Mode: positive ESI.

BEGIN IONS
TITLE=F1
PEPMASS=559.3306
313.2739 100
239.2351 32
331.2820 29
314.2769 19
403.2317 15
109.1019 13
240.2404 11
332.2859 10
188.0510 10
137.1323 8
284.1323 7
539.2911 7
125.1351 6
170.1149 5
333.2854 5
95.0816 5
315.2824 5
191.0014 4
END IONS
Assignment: Small ions: 137.1323 C10H17+, 109.1019 C8H13+. No confident formula. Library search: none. tR 4.5 min.

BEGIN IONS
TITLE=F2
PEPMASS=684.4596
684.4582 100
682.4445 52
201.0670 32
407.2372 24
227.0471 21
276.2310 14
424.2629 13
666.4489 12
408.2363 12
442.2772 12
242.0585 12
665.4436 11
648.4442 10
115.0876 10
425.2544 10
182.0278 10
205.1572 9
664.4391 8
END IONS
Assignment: Precursor loses H2O to 666.4489. Small ions: 115.0876 C5H11N2O+. No confident formula. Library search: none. tR 4.8 min.

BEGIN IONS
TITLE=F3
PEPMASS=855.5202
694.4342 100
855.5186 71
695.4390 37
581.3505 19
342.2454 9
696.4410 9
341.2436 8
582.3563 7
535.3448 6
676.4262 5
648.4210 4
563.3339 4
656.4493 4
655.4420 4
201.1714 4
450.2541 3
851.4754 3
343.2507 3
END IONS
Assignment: C43H72N6NaO10+; most likely C43H72N6O10 as [M+Na]+. No structure assigned. This ion alone may not settle the call. tR 4.4 min.
Assigned peaks: 855.5186: C43H72N6NaO10+ precursor; 342.2454: C14H33N5NaO3+

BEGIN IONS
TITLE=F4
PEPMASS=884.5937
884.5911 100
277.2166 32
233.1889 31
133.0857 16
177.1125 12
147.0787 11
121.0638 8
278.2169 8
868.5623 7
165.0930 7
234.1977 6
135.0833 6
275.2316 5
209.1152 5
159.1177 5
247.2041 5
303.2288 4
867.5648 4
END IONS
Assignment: Best ion formula, uncertain: C44H86NO16+. tR 5.2 min.
Assigned peaks: 884.5911: C44H86NO16+ precursor; 868.5623: C43H82NO16+; 867.5648: C44H83O16+; 277.2166: C18H29O2+; 247.2041: C17H27O+; 234.1977: C16H26O+•; 233.1889: C16H25O+; 177.1125: C8H17O4+; 159.1177: C12H15+; 133.0857: C6H13O3+; 121.0638: C8H9O+

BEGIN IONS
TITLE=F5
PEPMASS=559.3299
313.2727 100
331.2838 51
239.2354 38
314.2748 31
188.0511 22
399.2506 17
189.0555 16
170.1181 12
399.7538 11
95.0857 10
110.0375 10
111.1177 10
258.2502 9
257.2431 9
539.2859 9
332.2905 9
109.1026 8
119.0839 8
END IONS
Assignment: Small ions: 170.1181 C9H16NO2+, 111.1177 C8H15+, 95.0857 C7H11+. No confident formula. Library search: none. tR 5.0 min.

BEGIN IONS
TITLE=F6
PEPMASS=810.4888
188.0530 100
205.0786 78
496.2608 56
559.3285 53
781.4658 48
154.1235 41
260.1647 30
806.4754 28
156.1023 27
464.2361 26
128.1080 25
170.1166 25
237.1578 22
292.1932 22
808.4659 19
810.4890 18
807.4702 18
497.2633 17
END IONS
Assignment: Small ions: 156.1023 C8H14NO2+, 154.1235 C9H16NO+, 128.1080 C7H14NO+. No confident formula. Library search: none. tR 4.4 min.

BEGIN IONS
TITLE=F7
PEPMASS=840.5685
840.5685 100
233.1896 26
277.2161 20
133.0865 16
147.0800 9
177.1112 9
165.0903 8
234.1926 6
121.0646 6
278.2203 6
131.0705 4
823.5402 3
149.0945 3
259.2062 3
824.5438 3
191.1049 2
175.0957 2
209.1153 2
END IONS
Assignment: C42H82NO15+; most likely C42H78O15 as [M+NH4]+. No structure assigned. tR 5.3 min.
Chance of each structure for C42H78O15 [M+NH4]+: Triton X-100.14, CC(C)(C)CC(C)(C)c1ccc(OCCOCCOCCOCCOCCOCCOCCOCCOCCOCCOCCOCCOCCOCCO)cc1: 0.45; CCCCCCCCc1ccc(OCCOCCOCCOCCOCCOCCOCCOCCOCCOCCOCCOCCOCCOCCO)cc1: 0.15; other: 0.40
Assigned peaks: 840.5685: C42H82NO15+ precursor; 823.5402: C42H79O15+; 277.2161: C18H29O2+; 259.2062: C18H27O+; 233.1896: C16H25O+; 177.1112: C8H17O4+; 175.0957: C8H15O4+; 165.0903: C10H13O2+; 147.0800: C10H11O+; 133.0865: C6H13O3+; 131.0705: C6H11O3+; 121.0646: C8H9O+

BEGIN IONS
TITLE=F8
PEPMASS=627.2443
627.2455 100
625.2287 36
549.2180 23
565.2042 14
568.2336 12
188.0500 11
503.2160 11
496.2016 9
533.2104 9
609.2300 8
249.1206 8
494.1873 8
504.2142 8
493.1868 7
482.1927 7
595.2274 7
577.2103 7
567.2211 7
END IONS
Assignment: Best ion formula, uncertain: C34H35N4O8+. tR 5.2 min.
Assigned peaks: 627.2455: C34H35N4O8+ precursor; 609.2300: C34H33N4O7+; 577.2103: C33H29N4O6+; 567.2211: C32H31N4O6+; 565.2042: C32H29N4O6+; 533.2104: C33H29N2O5+; 496.2016: C33H26N3O2+; 494.1873: C33H24N3O2+

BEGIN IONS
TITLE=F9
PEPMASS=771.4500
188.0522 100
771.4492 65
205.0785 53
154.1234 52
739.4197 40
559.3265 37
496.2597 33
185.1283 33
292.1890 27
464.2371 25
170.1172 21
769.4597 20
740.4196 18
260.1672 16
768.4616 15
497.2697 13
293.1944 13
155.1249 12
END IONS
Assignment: Precursor loses CH4O to 739.4197. Small ions: 154.1234 C9H16NO+. No confident formula. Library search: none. tR 4.5 min.

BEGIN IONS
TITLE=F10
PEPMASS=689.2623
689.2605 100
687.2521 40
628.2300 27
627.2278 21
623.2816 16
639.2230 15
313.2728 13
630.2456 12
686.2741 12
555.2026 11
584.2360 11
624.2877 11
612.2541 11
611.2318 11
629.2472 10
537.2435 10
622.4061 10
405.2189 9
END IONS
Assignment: No confident formula. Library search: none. tR 5.1 min.

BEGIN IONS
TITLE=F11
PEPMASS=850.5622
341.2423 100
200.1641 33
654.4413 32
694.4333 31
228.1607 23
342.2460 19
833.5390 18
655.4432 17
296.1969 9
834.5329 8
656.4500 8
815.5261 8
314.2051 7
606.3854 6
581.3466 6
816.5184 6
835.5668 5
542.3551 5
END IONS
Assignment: Best ion formula, uncertain: C43H76N7O10+. This ion alone may not settle the call. tR 4.6 min.
Assigned peaks: 834.5329: C42H72N7O10+; 833.5390: C43H73N6O10+; 816.5184: C42H70N7O9+; 815.5261: C43H71N6O9+; 296.1969: C15H26N3O3+; 228.1607: C12H22NO3+; 200.1641: C11H22NO2+

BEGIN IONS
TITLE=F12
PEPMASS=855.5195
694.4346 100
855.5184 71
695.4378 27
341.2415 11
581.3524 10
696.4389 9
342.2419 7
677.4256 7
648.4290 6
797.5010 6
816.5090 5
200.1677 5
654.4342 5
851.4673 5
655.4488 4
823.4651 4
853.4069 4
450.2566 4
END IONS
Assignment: C43H72N6NaO10+; most likely C43H72N6O10 as [M+Na]+. No structure assigned. This ion alone may not settle the call. tR 5.0 min.
Assigned peaks: 855.5184: C43H72N6NaO10+ precursor; 797.5010: C42H70N4NaO9+

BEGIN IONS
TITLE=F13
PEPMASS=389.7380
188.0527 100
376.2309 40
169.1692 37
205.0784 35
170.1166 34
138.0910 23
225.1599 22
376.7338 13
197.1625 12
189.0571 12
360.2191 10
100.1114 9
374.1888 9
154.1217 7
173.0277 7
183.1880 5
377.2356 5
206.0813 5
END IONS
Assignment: Small ions: 169.1692 C10H21N2+, 100.1114 C6H14N+. No confident formula. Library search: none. tR 4.4 min.

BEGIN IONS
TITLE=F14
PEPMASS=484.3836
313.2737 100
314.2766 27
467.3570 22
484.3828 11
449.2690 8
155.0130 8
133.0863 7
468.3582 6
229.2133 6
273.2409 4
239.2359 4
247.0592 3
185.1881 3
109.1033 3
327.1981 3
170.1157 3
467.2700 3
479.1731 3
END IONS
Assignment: Precursor loses NH3 to 467.3570. Small ions: 133.0863 C6H13O3+. No confident formula. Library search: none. tR 5.1 min.

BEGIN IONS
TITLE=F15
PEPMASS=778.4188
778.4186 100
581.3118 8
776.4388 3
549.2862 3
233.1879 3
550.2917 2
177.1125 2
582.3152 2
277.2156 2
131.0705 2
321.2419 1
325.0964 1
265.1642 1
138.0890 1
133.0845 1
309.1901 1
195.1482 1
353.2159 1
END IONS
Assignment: Best ion formula, uncertain: C40H61N5NaO7S+. This ion alone may not settle the call. tR 5.3 min.
Assigned peaks: 778.4186: C40H61N5NaO7S+ precursor; 233.1879: C14H26NaO+; 195.1482: C11H19N2O+; 138.0890: C6H13NNaO+; 131.0705: C6H11O3+

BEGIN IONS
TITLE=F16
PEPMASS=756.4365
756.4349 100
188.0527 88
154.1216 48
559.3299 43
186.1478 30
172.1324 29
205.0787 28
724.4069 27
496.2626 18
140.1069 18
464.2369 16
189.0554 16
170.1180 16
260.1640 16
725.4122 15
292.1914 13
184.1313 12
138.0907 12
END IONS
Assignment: C40H62N5O7S+; most likely C40H61N5O7S as [M+H]+. No structure assigned. tR 5.2 min.
Assigned peaks: 756.4349: C40H62N5O7S+ precursor; 724.4069: C39H58N5O6S+; 496.2626: C28H38N3O3S+; 292.1914: C17H26NO3+; 260.1640: C16H22NO2+; 205.0787: C11H13N2S+; 188.0527: C11H10NS+; 186.1478: C10H20NO2+; 172.1324: C9H18NO2+; 170.1180: C9H16NO2+; 154.1216: C9H16NO+; 140.1069: C8H14NO+; 138.0907: C8H12NO+

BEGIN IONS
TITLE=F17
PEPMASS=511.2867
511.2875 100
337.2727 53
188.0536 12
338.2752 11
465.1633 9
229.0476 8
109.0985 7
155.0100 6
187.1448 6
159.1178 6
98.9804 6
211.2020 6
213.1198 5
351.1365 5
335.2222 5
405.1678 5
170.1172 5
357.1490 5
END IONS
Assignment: Best ion formula, uncertain: C25H44NaO9+. This ion alone may not settle the call. tR 4.5 min.
Assigned peaks: 511.2875: C25H44NaO9+ precursor; 335.2222: C20H31O4+; 159.1178: C12H15+

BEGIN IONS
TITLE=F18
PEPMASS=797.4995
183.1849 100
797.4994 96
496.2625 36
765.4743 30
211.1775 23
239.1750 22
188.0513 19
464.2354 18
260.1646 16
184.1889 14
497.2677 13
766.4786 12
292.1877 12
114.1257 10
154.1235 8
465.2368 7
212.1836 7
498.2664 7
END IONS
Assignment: Precursor loses CH4O to 765.4743. Small ions: 154.1235 C9H16NO+. No confident formula. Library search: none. tR 5.0 min.

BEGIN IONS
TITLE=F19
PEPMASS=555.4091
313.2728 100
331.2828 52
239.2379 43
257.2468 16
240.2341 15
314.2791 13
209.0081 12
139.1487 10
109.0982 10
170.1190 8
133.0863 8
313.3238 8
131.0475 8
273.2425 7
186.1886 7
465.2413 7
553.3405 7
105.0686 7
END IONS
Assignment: Small ions: 139.1487 C10H19+, 133.0863 C6H13O3+. No confident formula. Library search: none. tR 5.0 min.

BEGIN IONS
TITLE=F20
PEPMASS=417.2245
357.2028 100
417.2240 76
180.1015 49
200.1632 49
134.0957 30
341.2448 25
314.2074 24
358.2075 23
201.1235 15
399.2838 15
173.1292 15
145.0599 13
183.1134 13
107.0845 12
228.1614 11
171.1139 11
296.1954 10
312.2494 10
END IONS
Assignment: Best ion formula, uncertain: C22H34NaO6+. tR 4.6 min.
Assigned peaks: 417.2240: C22H34NaO6+ precursor; 357.2028: C20H30NaO4+; 201.1235: C12H18NaO+; 107.0845: C8H11+

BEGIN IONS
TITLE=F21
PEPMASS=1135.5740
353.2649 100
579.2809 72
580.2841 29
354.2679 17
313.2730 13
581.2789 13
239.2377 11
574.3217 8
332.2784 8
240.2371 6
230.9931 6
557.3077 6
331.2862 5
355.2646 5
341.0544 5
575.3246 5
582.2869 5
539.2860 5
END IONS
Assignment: Best ion formula, uncertain: C50H96NaO22S2+. Much of the strong signal is not assigned to this ion. tR 4.7 min.

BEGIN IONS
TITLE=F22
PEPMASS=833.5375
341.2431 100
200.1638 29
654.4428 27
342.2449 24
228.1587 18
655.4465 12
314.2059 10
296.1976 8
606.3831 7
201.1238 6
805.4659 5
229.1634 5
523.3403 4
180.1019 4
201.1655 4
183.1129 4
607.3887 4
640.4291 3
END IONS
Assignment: C43H73N6O10+; most likely C43H72N6O10 as [M+H]+. No structure assigned. Class: Carboxylic acids and derivatives. tR 4.4 min.
Assigned peaks: 296.1976: C15H26N3O3+; 228.1587: C12H22NO3+; 201.1238: C9H17N2O3+; 200.1638: C11H22NO2+; 180.1019: C10H14NO2+

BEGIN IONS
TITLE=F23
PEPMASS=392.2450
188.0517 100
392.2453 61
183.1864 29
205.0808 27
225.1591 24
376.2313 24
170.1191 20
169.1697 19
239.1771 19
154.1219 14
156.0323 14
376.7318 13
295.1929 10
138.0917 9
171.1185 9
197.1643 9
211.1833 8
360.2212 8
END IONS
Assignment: Small ions: 169.1697 C10H21N2+, 138.0917 C8H12NO+. No confident formula. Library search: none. tR 4.8 min.

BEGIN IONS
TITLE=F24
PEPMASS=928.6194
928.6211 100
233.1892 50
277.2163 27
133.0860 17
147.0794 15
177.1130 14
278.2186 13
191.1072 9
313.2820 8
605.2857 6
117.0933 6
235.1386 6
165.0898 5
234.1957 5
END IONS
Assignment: C46H90NO17+; most likely C46H86O17 as [M+NH4]+. No structure assigned. tR 5.2 min.
Chance of each structure for C46H86O17 [M+NH4]+: CC(C)(C)CC(C)(C)c1ccc(OCCOCCOCCOCCOCCOCCOCCOCCOCCOCCOCCOCCOCCOCCOCCOCCO)cc1: 0.27; CCCCCCCCc1ccc(OCCOCCOCCOCCOCCOCCOCCOCCOCCOCCOCCOCCOCCOCCOCCOCCO)cc1: 0.13; other: 0.60
Assigned peaks: 928.6211: C46H90NO17+ precursor; 277.2163: C18H29O2+; 233.1892: C16H25O+; 191.1072: C12H15O2+; 177.1130: C8H17O4+; 147.0794: C10H11O+; 133.0860: C6H13O3+

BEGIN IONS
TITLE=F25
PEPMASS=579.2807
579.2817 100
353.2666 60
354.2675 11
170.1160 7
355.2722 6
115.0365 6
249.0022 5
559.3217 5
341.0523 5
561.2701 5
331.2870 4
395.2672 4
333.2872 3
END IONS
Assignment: Likely the lipid SQMG 16:0 (C25H48O11S, [M+Na]+). tR 4.7 min.
Assigned peaks: 579.2817: C25H48NaO11S+ precursor; 561.2701: C25H46NaO10S+; 115.0365: C3H8NaO3+

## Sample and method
Organism: Cyanobacteria
Instrument: maXis
Study design: A library of fractions from cyanobacterial collections was profiled by LC-MS/MS for natural product discovery on plates 32, 33 and 34. Runs are fractions of different collections plus solvent blanks; no experimental groups are compared.
Study: Cyanobacteria Plate 32 33 34
